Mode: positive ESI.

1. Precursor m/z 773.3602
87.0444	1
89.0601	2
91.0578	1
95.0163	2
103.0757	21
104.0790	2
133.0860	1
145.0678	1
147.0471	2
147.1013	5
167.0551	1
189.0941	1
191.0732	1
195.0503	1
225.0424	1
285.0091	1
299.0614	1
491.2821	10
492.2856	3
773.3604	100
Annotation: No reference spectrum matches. Formula: undetermined. By mass alone: 103.0757 C5H11O2+, 89.0601 C4H9O2+. Eluted at 9.3 min.

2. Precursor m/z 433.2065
83.0497	6 = C5H7O+
83.0861	2
89.0238	1
101.0601	2
111.0443	14 = C6H7O2+
112.0476	1
113.0599	2
127.0754	4 = C7H11O2+
129.0547	5 = C6H9O3+
137.0597	1
155.0701	100
156.0735	10
173.0808	22 = C8H13O4+
174.0841	2
199.0963	2
217.1069	15 = C10H17O5+
218.1102	2
261.1331	2
345.1536	2
389.1800	7 = C18H29O9+
390.1837	2
433.2065	33 = C20H33O10+ precursor
Annotation: Tentatively 1,4,7,14,17,20-hexaoxacyclohexacosane-8,13,21,26-tetrone, O=C1CCCCC(=O)OCCOCCOC(=O)CCCCC(=O)OCCOCCO1 (C20H32O10, [M+H]+). Likely class: Carboxylic acids and derivatives. Eluted at 9.3 min.
Possible structures for C20H32O10 [M+H]+ (probability): 1,4,7,14,17,20-hexaoxacyclohexacosane-8,13,21,26-tetrone, O=C1CCCCC(=O)OCCOCCOC(=O)CCCCC(=O)OCCOCCO1 (0.67); something else (0.33)

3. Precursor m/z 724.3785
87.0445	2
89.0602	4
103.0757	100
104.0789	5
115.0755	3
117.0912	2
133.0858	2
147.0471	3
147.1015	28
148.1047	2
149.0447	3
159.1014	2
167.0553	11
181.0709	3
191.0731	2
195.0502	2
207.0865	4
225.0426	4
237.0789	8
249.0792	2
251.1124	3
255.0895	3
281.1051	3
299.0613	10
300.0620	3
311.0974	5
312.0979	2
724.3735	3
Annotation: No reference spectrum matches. Tentative formulas, best first: C37H55N3NaO10+ 0.31. By mass alone: 103.0757 C5H11O2+. Eluted at 9.3 min.

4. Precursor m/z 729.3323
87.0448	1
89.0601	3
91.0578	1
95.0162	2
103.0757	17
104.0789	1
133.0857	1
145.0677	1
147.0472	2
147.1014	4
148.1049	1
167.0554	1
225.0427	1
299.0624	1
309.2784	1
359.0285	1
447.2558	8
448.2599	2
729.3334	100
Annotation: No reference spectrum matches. Formula: undetermined. By mass alone: 103.0757 C5H11O2+, 89.0601 C4H9O2+. Commonly read as 89.0601 (polyethylene glycol unit), though other structures fit. Eluted at 9.3 min.

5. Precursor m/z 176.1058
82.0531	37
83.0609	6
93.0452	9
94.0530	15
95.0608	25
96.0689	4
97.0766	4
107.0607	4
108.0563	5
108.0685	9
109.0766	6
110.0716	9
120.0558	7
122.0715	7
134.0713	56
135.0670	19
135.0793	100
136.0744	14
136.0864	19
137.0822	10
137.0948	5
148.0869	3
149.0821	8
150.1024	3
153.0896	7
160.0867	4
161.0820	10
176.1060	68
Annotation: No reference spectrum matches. Formula: undetermined. By mass alone: 137.0822 C6H9N4+, 135.0670 C6H7N4+, 134.0713 C7H8N3+, 122.0715 C6H8N3+, 120.0558 C6H6N3+, 110.0716 C5H8N3+, 109.0766 C6H9N2+. Eluted at 9.4 min.

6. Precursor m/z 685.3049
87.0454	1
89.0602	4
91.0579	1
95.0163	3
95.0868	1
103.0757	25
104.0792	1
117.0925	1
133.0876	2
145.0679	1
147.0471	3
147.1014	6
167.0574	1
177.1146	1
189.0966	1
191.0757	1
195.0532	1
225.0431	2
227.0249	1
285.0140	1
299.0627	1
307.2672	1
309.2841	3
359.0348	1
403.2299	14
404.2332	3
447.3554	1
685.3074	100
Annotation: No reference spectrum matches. Formula: undetermined. By mass alone: 103.0757 C5H11O2+, 89.0602 C4H9O2+. Commonly read as 89.0602 (polyethylene glycol unit), though other structures fit. Eluted at 9.4 min.

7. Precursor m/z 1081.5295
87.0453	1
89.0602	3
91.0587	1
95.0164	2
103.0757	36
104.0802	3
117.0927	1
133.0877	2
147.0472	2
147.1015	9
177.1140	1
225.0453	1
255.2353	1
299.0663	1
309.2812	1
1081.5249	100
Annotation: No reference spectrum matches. Formula: undetermined. By mass alone: 103.0757 C5H11O2+, 89.0602 C4H9O2+. Eluted at 9.4 min.

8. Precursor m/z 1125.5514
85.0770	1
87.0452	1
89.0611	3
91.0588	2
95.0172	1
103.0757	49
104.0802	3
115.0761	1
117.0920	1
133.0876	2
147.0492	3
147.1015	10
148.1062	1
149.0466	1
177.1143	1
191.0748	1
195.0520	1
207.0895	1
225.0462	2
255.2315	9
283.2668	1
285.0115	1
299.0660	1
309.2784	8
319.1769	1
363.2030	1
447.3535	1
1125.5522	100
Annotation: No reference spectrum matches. Formula: undetermined. By mass alone: 147.1015 C7H15O3+, 103.0757 C5H11O2+. Eluted at 9.4 min.

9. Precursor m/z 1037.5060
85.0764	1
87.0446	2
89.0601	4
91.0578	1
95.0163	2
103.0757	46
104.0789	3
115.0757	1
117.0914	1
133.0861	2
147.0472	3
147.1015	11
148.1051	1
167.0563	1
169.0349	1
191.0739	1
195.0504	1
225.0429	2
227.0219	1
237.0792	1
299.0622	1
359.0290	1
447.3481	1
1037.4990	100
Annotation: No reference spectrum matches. Formula: undetermined. By mass alone: 103.0757 C5H11O2+, 89.0601 C4H9O2+. Eluted at 9.4 min.

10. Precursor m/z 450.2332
83.0497	4 = C5H7O+
101.0598	2
103.0757	3
111.0443	11 = C6H7O2+
127.0755	4
129.0545	3
155.0702	100
156.0735	11
173.0807	24 = C8H13O4+
174.0839	2
199.0965	2
217.1069	18 = C10H17O5+
218.1101	2
261.1328	2
345.1537	2
389.1803	12 = C18H29O9+
390.1849	3
433.2064	90 = C20H33O10+
434.2100	26
435.2116	4
Annotation: Likely 1,4,7,14,17,20-hexaoxacyclohexacosane-8,13,21,26-tetrone, O=C1CCCCC(=O)OCCOCCOC(=O)CCCCC(=O)OCCOCCO1 (C20H32O10, [M+NH4]+). Likely class: Carboxylic acids and derivatives. Eluted at 9.4 min.
Possible structures for C20H32O10 [M+NH4]+ (probability): 1,4,7,14,17,20-hexaoxacyclohexacosane-8,13,21,26-tetrone, O=C1CCCCC(=O)OCCOCCOC(=O)CCCCC(=O)OCCOCCO1 (0.74); something else (0.26)

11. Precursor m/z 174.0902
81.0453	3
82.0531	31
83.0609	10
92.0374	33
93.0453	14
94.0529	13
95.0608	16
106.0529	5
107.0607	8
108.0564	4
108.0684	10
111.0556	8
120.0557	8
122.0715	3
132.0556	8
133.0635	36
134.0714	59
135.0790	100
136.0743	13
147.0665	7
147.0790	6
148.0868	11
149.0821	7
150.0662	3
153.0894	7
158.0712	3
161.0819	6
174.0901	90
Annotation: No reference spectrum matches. Formula: undetermined. By mass alone: 147.0665 C7H7N4+, 134.0714 C7H8N3+, 132.0556 C7H6N3+, 120.0557 C6H6N3+, 107.0607 C6H7N2+. Eluted at 9.4 min.

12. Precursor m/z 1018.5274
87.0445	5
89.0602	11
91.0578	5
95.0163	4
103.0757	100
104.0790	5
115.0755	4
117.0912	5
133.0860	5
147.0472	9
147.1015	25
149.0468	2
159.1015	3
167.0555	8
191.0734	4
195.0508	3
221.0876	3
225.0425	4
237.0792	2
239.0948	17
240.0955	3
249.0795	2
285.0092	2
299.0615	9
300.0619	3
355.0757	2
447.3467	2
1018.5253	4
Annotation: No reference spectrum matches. Formula: undetermined. By mass alone: 103.0757 C5H11O2+, 89.0602 C4H9O2+. Eluted at 9.7 min.

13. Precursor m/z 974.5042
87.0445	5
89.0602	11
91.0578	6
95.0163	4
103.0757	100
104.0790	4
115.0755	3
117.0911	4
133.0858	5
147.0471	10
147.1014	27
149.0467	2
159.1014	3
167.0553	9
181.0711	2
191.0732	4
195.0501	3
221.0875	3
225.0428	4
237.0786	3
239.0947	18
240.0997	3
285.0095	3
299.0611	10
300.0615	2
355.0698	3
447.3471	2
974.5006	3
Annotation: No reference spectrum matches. Formula: undetermined. By mass alone: 103.0757 C5H11O2+, 89.0602 C4H9O2+, 87.0445 C4H7O2+. Eluted at 9.7 min.

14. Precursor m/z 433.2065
83.0497	7 = C5H7O+
83.0861	1
89.0238	1
101.0601	2
111.0443	15 = C6H7O2+
112.0477	1
113.0598	2
127.0754	5 = C7H11O2+
129.0546	5 = C6H9O3+
137.0596	1
155.0701	100
156.0734	10
173.0807	22 = C8H13O4+
174.0840	2
199.0963	2
217.1068	16 = C10H17O5+
218.1101	2
261.1328	2
345.1540	2
389.1801	8 = C18H29O9+
390.1835	2
433.2064	32 = C20H33O10+ precursor
Annotation: Tentatively 1,4,7,14,17,20-hexaoxacyclohexacosane-8,13,21,26-tetrone, O=C1CCCCC(=O)OCCOCCOC(=O)CCCCC(=O)OCCOCCO1 (C20H32O10, [M+H]+). Likely class: Carboxylic acids and derivatives. Eluted at 9.7 min.
Possible structures for C20H32O10 [M+H]+ (probability): 1,4,7,14,17,20-hexaoxacyclohexacosane-8,13,21,26-tetrone, O=C1CCCCC(=O)OCCOCCOC(=O)CCCCC(=O)OCCOCCO1 (0.67); something else (0.33)

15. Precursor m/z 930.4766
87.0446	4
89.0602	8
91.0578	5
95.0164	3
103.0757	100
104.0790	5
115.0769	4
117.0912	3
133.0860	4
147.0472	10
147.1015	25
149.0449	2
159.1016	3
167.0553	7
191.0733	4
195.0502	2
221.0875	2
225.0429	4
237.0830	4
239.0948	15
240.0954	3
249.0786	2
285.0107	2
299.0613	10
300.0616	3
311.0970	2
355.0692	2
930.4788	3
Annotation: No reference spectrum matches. Formula: undetermined. By mass alone: 103.0757 C5H11O2+, 89.0602 C4H9O2+. Eluted at 9.7 min.

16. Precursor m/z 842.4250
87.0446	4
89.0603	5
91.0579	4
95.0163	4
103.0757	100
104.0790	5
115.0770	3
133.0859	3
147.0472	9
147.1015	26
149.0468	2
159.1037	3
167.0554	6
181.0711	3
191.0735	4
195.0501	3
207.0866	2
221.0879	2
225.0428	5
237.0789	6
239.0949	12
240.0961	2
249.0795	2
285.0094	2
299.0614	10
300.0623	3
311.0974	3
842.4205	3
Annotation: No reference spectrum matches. Formula: undetermined. By mass alone: 103.0757 C5H11O2+, 89.0603 C4H9O2+. Eluted at 9.7 min.

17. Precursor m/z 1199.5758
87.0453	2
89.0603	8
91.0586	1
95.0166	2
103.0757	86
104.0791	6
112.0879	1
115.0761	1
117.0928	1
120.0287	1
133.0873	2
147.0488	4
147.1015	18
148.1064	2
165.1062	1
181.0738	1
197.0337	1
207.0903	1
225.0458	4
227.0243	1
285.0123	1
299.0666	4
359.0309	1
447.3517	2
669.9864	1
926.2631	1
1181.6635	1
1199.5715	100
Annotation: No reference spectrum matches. Formula: undetermined. By mass alone: 103.0757 C5H11O2+, 89.0603 C4H9O2+. Eluted at 9.8 min.

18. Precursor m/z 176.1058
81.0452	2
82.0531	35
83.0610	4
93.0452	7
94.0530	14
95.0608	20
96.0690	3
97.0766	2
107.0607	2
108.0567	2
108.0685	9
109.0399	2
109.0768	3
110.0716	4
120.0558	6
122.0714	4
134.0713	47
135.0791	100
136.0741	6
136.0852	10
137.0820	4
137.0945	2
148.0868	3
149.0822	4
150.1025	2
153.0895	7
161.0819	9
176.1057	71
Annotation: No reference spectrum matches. Formula: undetermined. By mass alone: 134.0713 C7H8N3+, 120.0558 C6H6N3+. Eluted at 9.8 min.

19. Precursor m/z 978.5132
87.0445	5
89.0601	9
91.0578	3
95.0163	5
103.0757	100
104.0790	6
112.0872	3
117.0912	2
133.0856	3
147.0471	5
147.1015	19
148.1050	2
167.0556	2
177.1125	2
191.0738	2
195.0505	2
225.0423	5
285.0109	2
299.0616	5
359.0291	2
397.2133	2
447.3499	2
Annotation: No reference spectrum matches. Formula: undetermined. By mass alone: 103.0757 C5H11O2+, 89.0601 C4H9O2+. Eluted at 10.0 min.

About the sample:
Species: Homo sapiens
Instrument: Q Exactive
Study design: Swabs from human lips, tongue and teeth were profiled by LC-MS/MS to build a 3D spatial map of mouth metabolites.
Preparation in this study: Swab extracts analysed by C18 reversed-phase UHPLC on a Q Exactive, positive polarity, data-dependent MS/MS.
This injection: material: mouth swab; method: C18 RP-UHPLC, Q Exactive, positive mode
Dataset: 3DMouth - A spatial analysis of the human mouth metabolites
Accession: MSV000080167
